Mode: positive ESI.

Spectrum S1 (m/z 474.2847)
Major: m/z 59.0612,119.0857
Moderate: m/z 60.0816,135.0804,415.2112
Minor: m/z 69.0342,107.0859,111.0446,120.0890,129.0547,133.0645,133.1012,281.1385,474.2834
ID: Low-mass fragments fit 135.0804 C9H11O+, 119.0857 C9H11+, 107.0859 C8H11+. Retention time: 139 s.

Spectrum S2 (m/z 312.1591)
Major: m/z 112.0759 [C6H10NO+],169.0646 [C12H9O+],227.0698
Moderate: m/z 69.0705 [C5H9+],86.0967 [C5H12N+],92.0216,118.0863 [C5H12NO2+],131.0492 [C9H7O+],141.0703 [C11H9+],197.0594 [C13H9O2+],199.0752 [C13H11O2+],209.1179 [C12H17O3+],312.1595 [C19H22NO3+ (precursor)]
Minor: m/z 57.0708,76.0765 [C3H10NO+],113.8394,119.0490,161.0599 [C10H9O2+],164.1066 [C10H14NO+],196.0207,237.1126,293.2111
ID: The ion is C19H22NO3+. Retention time: 141 s.

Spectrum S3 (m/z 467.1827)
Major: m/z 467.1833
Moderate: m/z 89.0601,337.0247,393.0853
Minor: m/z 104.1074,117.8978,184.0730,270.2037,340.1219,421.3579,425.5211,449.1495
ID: Low-mass fragments fit 104.1074 C5H14NO+, 89.0601 C4H9O2+. Commonly read as 104.1074 (choline), 89.0601 (polyethylene glycol unit), though other structures fit. Retention time: 141 s.

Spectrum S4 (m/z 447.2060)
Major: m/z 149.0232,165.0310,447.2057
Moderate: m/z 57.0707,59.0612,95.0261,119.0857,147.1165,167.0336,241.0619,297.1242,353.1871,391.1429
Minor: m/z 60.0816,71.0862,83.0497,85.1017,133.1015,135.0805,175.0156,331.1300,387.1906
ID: Low-mass fragments fit 135.0805 C9H11O+, 133.1015 C10H13+, 119.0857 C9H11+, 85.1017 C6H13+, 83.0497 C5H7O+, 71.0862 C5H11+. Retention time: 142 s.

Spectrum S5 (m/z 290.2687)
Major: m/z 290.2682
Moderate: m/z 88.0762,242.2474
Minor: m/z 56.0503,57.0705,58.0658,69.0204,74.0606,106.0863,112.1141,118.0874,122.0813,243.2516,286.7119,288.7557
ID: Best ion formula, uncertain: C16H36NO3+. Retention time: 142 s.

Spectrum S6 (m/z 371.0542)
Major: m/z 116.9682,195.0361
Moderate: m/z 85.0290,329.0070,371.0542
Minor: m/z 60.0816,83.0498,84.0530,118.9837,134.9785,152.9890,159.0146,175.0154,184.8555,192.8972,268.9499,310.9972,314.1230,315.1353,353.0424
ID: Likely metal adduct ion. This scan alone may not settle the call. Retention time: 144 s.

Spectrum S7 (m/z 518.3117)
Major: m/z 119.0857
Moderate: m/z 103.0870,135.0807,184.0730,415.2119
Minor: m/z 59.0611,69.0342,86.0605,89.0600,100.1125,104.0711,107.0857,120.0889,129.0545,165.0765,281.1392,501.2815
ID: Low-mass fragments fit 135.0807 C9H11O+, 119.0857 C9H11+, 107.0857 C8H11+, 103.0870 C4H11N2O+. Retention time: 144 s.

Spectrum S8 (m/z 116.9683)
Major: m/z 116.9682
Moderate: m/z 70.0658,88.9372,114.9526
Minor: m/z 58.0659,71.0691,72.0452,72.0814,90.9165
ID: Likely inorganic or metal-containing ion. This scan alone may not settle the call. Retention time: 145 s.

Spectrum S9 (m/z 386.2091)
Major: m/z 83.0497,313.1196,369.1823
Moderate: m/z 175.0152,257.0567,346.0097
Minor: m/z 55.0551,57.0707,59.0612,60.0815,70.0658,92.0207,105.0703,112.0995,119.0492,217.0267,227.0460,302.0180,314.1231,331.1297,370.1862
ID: Best ion formula, uncertain: C19H33NO5P+. Retention time: 145 s.

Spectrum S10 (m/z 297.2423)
Major: m/z 109.1014 [C8H13+],279.2316
Moderate: m/z 59.0611,60.0815,67.0548 [C5H7+],69.0706 [C5H9+],81.0705 [C6H9+],83.0860 [C6H11+],95.0859 [C7H11+],107.0858 [C8H11+],111.0809 [C7H11O+],121.1013 [C9H13+],123.0244,123.1169 [C9H15+],135.1167 [C10H15+],137.0963 [C9H13O+],139.1117 [C9H15O+],149.1324 [C11H17+],203.1793 [C15H23+],233.2262 [C17H29+],261.2208,297.2414 [C18H33O3+ (precursor)]
ID: The ion is C18H33O3+. Possibly formed in the source. Retention time: 145 s.

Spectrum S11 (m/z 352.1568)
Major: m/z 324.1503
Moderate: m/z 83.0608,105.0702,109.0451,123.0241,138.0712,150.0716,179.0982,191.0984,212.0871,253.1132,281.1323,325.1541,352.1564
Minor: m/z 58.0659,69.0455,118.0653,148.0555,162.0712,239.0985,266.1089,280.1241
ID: Low-mass fragments fit 118.0653 C8H8N+, 105.0702 C8H9+, 83.0608 C4H7N2+, 69.0455 C3H5N2+. Retention time: 146 s.

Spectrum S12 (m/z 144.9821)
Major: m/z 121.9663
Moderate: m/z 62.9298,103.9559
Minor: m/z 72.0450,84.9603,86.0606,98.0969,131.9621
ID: Likely inorganic or metal-containing ion. Retention time: 147 s.

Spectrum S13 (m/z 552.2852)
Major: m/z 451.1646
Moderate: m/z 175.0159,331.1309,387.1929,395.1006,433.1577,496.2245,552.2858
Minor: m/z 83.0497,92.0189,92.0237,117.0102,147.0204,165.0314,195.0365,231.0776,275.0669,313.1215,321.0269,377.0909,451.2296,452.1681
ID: Losses from the precursor: C4H8 to 496.2245. Low-mass fragments fit 83.0497 C5H7O+. Retention time: 148 s.

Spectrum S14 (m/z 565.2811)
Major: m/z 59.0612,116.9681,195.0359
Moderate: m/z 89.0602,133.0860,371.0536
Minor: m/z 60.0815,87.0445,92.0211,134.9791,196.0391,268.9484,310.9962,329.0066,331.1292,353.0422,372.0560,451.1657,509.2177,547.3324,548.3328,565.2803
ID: Low-mass fragments fit 133.0860 C6H13O3+, 89.0602 C4H9O2+. Commonly read as 89.0602 (polyethylene glycol unit), though other structures fit. Retention time: 148 s.

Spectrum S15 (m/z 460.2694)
Major: m/z 119.0855 [C9H11+]
Moderate: m/z 133.0647 [C9H9O+],135.0803 [C9H11O+],415.2109
Minor: m/z 59.0610,69.0341 [C4H5O+],107.0857 [C8H11+],120.0891,165.0307,281.1378,331.1298,353.1870,416.2138
ID: Ion C26H38NO6+, likely [M+NH4]+ of C26H34O6; structure open. This scan alone may not settle the call. Retention time: 149 s.

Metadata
MS platform: Q-Exactive MS
Study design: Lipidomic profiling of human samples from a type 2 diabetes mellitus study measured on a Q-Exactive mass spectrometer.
Run type: pooled QC
Study: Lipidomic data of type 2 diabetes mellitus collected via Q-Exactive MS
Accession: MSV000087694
